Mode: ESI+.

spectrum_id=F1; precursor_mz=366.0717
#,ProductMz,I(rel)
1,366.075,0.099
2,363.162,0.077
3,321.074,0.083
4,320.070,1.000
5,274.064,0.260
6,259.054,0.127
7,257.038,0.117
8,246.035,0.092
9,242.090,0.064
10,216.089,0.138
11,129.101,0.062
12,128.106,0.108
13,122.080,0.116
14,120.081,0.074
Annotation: Losses from the precursor: CH2O2 to 320.070. Formula candidates: C15H16N3O6S+ (92% of fragment height). The first would be C15H15N3O6S as [M+H]+. Under C15H16N3O6S+: main product ions: 320.070 C14H14N3O4S+, 274.064 C13H12N3O2S+, 259.054 C13H11N2O2S+, 257.038 C13H9N2O2S+, 246.035 C12H8NO5+, 242.090 C13H12N3O2+, 120.081 C8H10N+. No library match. Eluted at 225 s.

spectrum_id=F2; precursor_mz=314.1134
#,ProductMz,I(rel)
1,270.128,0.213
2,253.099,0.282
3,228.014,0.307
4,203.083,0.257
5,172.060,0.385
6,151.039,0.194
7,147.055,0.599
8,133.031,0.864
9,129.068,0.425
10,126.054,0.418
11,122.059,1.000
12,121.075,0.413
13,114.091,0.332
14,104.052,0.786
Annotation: Formula candidates: C13H20N3O4S+ (95% of fragment height). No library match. Eluted at 249 s.

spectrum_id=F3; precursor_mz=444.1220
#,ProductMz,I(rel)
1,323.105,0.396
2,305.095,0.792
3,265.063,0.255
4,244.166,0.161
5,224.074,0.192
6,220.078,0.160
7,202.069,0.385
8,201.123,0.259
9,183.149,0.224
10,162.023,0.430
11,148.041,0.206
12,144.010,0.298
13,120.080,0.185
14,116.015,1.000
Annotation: Tentative composition C18H26N3O6S2+. Eluted at 245 s.
Peak formulas, by exact mass: m/z 116.015 C4H6NOS+; m/z 120.080 C8H10N+; m/z 144.010 C5H6NO2S+; m/z 148.041 C5H10NO2S+; m/z 162.023 C5H8NO3S+; m/z 183.149 C10H19N2O+; m/z 201.123 C9H17N2O3+

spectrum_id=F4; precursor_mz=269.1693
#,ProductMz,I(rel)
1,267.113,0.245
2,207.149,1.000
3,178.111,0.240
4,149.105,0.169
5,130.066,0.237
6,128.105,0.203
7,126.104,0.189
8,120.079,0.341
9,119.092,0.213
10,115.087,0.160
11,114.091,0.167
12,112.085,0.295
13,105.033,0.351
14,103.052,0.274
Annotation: Small ions: 115.087 C5H11N2O+. No confident formula. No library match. Eluted at 265 s.

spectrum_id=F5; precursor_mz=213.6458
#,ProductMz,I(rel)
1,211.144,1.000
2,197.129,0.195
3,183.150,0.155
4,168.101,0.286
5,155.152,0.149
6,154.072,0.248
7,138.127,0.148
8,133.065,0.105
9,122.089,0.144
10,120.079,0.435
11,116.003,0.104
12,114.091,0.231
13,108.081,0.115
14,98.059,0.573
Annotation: No confident formula. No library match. Eluted at 274 s.

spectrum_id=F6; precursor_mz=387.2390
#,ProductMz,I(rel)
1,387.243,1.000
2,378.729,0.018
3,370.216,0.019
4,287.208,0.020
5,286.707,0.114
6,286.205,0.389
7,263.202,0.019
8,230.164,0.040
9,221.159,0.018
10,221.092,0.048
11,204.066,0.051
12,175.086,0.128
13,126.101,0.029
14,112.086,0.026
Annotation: Formula candidates: C18H35N4O3S+ (78% of fragment height). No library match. Eluted at 262 s.

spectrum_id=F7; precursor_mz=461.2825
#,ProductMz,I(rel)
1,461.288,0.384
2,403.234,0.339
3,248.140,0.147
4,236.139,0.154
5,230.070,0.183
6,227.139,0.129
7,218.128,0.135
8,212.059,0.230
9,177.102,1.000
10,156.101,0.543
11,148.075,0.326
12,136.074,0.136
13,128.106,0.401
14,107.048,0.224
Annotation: Formula candidates: C22H41N2O8+ (89% of fragment height). Under C22H41N2O8+: main product ions: 403.234 C20H35O8+, 248.140 C18H18N+, 227.139 C11H19N2O3+, 156.101 C8H14NO2+, 148.075 C9H10NO+, 136.074 C8H10NO+, 128.106 C7H14NO+, 107.048 C7H7O+. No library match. Eluted at 245 s.

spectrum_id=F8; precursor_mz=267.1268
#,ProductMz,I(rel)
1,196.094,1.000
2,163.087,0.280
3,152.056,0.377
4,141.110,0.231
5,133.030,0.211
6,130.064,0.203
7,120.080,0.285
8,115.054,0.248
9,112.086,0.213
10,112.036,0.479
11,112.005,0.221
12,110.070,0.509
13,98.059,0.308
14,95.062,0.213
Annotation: No confident formula. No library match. Eluted at 224 s.

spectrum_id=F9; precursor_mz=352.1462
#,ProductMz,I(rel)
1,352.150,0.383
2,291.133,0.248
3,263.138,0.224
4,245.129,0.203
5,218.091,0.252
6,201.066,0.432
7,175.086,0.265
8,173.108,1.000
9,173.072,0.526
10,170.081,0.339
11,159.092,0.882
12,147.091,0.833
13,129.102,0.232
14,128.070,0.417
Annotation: [M+H]+ of C16H21N3O6; best candidate, uncertain: Cc1cc2nc(C(N)=O)c(=O)n(CC(O)C(O)C(O)CO)c2cc1C. Eluted at 243 s.
Peak formulas, by exact mass: m/z 128.070 C6H10NO2+; m/z 129.102 C6H13N2O+; m/z 147.091 C9H11N2+; m/z 159.092 C10H11N2+; m/z 170.081 C8H12NO3+; m/z 173.072 C10H9N2O+; m/z 173.108 C11H13N2+; m/z 175.086 C10H11N2O+; m/z 201.066 C11H9N2O2+; m/z 218.091 C11H12N3O2+; m/z 245.129 C14H17N2O2+; m/z 263.138 C14H19N2O3+ loss of C2H3NO3; m/z 291.133 C15H19N2O4+ loss of CH3NO2; m/z 352.150 C16H22N3O6+ precursor
Chance of each structure for C16H21N3O6 [M+H]+: Cc1cc2nc(C(N)=O)c(=O)n(CC(O)C(O)C(O)CO)c2cc1C, p=0.58; Cc1ccc2nc(C(N)=O)c(=O)n(CC(O)C(O)C(O)CO)c2c1C, p=0.08; not listed, p=0.34

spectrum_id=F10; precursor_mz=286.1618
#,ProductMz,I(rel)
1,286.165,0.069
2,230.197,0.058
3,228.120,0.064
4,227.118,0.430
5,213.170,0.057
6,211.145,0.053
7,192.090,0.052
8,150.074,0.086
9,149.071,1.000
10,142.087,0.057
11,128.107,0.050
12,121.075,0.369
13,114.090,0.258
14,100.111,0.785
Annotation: Tentative composition C15H20N5O+. A better scan would help confirm this. Eluted at 263 s.
Peak formulas, by exact mass: m/z 100.111 C6H14N+; m/z 114.090 C6H12NO+; m/z 121.075 C7H9N2+; m/z 128.107 C7H14NO+; m/z 149.071 C8H9N2O+; m/z 227.118 C14H15N2O+ loss of CH5N3; m/z 286.165 C15H20N5O+ precursor

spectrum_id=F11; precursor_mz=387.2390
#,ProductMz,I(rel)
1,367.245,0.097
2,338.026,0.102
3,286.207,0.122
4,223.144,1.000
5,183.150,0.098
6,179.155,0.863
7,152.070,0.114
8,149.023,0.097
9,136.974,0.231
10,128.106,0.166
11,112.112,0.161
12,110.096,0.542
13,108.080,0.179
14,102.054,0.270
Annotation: Small ions: 112.112 C7H14N+, 102.054 C4H8NO2+. No confident formula. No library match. Eluted at 235 s.

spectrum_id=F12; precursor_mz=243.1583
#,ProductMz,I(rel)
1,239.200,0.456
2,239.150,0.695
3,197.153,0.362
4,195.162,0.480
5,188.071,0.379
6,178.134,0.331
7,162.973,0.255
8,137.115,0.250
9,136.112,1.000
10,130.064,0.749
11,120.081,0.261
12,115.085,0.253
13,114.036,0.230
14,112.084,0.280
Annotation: Losses from the precursor: CH2O2 to 197.153. No confident formula. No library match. Eluted at 264 s.

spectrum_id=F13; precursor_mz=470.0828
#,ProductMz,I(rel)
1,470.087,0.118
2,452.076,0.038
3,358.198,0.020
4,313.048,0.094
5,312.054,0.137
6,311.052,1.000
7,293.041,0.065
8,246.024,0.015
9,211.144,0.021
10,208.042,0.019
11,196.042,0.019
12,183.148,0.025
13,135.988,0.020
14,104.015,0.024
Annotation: C19H24N3O5S3+; most likely C19H23N3O5S3 as [M+H]+. No structure assigned. Likely class: Carboxylic acids and derivatives. Eluted at 268 s.
Chance of each structure for C19H23N3O5S3 [M+H]+: CC1(C(=O)O)CSC(CC(O)C2CSC(C3CS(=O)C(c4ccccc4O)=N3)N2)=N1 (in silico), p=0.15; CC1(C(=O)O)CSC(CC(O)C2CSC(C3CSC(c4c(O)cccc4O)=N3)N2)=N1 (in silico), p=0.03; not listed, p=0.82

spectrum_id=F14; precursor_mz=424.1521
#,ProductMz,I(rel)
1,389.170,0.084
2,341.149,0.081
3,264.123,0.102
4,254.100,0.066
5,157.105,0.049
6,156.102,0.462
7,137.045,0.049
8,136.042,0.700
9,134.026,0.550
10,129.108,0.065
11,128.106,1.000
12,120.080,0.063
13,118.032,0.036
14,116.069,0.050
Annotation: Formula candidates: C19H26N3O6S+ (92% of fragment height). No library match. Eluted at 249 s.

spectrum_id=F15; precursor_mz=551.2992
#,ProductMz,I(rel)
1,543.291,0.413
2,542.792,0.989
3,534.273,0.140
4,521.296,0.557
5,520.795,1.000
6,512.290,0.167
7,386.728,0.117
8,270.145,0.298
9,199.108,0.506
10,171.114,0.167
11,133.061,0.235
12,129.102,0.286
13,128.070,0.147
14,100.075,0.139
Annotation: Losses from the precursor: NH3 to 534.273. No confident formula. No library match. Eluted at 240 s.

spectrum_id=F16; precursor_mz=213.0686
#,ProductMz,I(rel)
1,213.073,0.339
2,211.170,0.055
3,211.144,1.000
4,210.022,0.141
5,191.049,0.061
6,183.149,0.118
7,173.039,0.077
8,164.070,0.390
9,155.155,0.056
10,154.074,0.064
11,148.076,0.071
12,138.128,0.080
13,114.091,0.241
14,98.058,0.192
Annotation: No confident formula. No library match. Eluted at 255 s.

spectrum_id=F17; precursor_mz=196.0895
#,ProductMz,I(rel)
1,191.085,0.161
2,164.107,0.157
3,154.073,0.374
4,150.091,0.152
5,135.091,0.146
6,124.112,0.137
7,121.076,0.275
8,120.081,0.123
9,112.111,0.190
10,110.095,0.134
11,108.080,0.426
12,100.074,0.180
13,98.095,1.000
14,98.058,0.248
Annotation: No confident formula. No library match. Eluted at 231 s.

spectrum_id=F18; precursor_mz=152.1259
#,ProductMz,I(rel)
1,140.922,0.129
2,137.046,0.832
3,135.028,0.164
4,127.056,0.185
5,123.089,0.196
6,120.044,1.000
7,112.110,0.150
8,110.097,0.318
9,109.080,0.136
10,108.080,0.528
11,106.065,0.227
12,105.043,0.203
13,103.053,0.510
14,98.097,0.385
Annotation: No confident formula. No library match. Eluted at 240 s.

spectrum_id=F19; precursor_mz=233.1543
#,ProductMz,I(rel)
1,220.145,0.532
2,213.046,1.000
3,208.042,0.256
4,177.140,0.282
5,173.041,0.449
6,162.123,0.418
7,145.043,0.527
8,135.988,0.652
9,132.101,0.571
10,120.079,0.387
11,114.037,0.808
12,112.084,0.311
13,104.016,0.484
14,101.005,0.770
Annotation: No confident formula. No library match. Eluted at 269 s.

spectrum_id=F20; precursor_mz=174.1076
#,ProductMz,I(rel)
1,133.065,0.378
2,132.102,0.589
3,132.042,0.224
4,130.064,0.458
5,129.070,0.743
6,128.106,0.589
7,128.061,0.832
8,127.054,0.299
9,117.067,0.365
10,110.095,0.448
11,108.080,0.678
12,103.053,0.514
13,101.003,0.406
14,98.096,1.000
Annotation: No confident formula. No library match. Eluted at 230 s.

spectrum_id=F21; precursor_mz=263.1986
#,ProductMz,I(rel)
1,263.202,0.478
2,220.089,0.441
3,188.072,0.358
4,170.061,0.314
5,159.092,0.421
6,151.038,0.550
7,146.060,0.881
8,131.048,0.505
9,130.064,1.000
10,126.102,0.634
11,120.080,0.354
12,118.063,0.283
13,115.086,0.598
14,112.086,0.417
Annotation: Small ions: 115.086 C5H11N2O+. No confident formula. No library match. Eluted at 282 s.

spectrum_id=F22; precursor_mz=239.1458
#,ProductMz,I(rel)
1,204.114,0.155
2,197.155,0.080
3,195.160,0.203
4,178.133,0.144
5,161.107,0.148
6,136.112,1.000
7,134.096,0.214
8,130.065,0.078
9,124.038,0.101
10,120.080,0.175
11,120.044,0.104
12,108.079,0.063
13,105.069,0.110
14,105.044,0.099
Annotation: Tentative composition C11H19N4O2+. This spectrum alone may not be enough to confirm it. Eluted at 270 s.
Peak formulas, by exact mass: m/z 105.044 C6H5N2+; m/z 105.069 C8H9+; m/z 108.079 C7H10N+; m/z 120.044 C7H6NO+; m/z 120.080 C8H10N+; m/z 124.038 C6H6NO2+; m/z 130.065 C9H8N+; m/z 134.096 C9H12N+; m/z 136.112 C9H14N+; m/z 161.107 C10H13N2+ loss of CH6N2O2; m/z 178.133 C10H16N3+ loss of CH3NO2; m/z 195.160 C10H19N4+ loss of CO2; m/z 204.114 C11H14N3O+ loss of H2O + NH3

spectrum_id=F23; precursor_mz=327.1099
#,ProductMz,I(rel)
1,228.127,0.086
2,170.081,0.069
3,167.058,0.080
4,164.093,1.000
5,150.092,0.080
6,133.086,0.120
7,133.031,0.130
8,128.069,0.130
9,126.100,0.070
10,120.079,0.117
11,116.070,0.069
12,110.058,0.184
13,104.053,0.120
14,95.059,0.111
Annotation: Small ions: 116.070 C5H10NO2+. No confident formula. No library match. Eluted at 234 s.

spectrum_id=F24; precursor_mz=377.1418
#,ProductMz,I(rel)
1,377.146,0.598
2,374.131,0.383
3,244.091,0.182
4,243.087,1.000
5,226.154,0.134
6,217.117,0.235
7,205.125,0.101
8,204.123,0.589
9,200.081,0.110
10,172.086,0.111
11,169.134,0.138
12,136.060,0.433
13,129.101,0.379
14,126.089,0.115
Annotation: [M+H]+ of C17H20N4O6; best candidate, uncertain: Riboflavin, Cc1cc2nc3c(=O)[nH]c(=O)nc-3n(CC(O)C(O)C(O)CO)c2cc1C. Likely class: Pteridines and derivatives. Eluted at 248 s.
Peak formulas, by exact mass: m/z 129.101 C6H13N2O+; m/z 136.060 C4H10NO4+; m/z 169.134 C9H17N2O+; m/z 172.086 C10H10N3+; m/z 200.081 C11H10N3O+; m/z 217.117 C9H17N2O4+; m/z 377.146 C17H21N4O6+ precursor
Chance of each structure for C17H20N4O6 [M+H]+: Riboflavin, Cc1cc2nc3c(=O)[nH]c(=O)nc-3n(CC(O)C(O)C(O)CO)c2cc1C, p=0.58; Cc1ccc2c(nc3c(=O)[nH]c(=O)nc-3n2CC(O)C(O)C(O)CO)c1C, p=0.11; not listed, p=0.31

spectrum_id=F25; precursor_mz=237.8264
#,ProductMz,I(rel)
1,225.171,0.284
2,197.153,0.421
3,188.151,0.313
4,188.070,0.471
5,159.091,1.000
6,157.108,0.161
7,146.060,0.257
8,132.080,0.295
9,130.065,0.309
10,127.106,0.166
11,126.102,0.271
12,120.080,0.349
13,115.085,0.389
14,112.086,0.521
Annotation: No confident formula. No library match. Eluted at 284 s.

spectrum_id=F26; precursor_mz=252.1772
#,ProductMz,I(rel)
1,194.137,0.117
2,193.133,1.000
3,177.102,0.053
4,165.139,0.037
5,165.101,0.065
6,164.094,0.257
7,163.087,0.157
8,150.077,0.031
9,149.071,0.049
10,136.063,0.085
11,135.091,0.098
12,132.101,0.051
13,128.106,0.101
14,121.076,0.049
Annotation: C12H22N5O+; most likely C12H21N5O as [M+H]+. No structure assigned. A better scan would help confirm this. Eluted at 235 s.
Peak formulas, by exact mass: m/z 121.076 C7H9N2+; m/z 128.106 C7H14NO+; m/z 135.091 C8H11N2+; m/z 149.071 C8H9N2O+; m/z 163.087 C9H11N2O+ loss of C3H11N3; m/z 165.101 C9H13N2O+ loss of C3H9N3; m/z 193.133 C11H17N2O+ loss of CH5N3
Chance of each structure for C12H21N5O [M+H]+: CC(C)C1C(=O)C(CCCNC(=N)N)=NC=C1N, p=0.15; CCC(C)c1ncc(CCCNC(=N)N)[nH]c1=O (in silico), p=0.06; Arglecin, CC(C)Cc1ncc(CCCNC(=N)N)[nH]c1=O, p=0.05; not listed, p=0.74

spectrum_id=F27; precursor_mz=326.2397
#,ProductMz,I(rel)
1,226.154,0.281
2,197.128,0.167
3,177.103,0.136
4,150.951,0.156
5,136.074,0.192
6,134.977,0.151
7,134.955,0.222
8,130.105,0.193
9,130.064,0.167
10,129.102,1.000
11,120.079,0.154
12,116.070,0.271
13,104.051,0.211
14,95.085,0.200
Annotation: Small ions: 116.070 C5H10NO2+. No confident formula. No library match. Eluted at 254 s.

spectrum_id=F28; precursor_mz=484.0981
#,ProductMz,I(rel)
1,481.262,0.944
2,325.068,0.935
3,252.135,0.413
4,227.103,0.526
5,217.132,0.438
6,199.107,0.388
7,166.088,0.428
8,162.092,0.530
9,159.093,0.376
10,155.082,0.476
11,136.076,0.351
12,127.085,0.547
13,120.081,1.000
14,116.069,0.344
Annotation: Small ions: 116.069 C5H10NO2+. No confident formula. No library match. Eluted at 271 s.

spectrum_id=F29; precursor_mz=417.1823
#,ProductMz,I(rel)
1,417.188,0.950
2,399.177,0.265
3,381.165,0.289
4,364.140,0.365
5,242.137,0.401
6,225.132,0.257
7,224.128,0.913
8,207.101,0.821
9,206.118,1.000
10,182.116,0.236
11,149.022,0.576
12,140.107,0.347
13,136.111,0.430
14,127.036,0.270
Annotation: Tentative composition C18H29N2O9+. Eluted at 221 s.
Peak formulas, by exact mass: m/z 127.036 C6H7O3+; m/z 136.111 C9H14N+; m/z 140.107 C8H14NO+; m/z 149.022 C8H5O3+; m/z 182.116 C10H16NO2+; m/z 206.118 C12H16NO2+; m/z 207.101 C12H15O3+; m/z 224.128 C12H18NO3+; m/z 242.137 C12H20NO4+; m/z 364.140 C18H22NO7+ loss of 2 H2O + NH3; m/z 381.165 C18H25N2O7+ loss of 2 H2O; m/z 399.177 C18H27N2O8+ loss of H2O; m/z 417.188 C18H29N2O9+ precursor

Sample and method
Organism: Photorhabdus or Xenorhabdus
Acquired on: impact
Preparation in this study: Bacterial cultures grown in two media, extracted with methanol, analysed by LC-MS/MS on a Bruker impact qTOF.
Material: bacterial culture extract
Extract: methanol
Method: Bruker impact qTOF LC-MS/MS
Title: PhotoXeno Thai screen
Keywords: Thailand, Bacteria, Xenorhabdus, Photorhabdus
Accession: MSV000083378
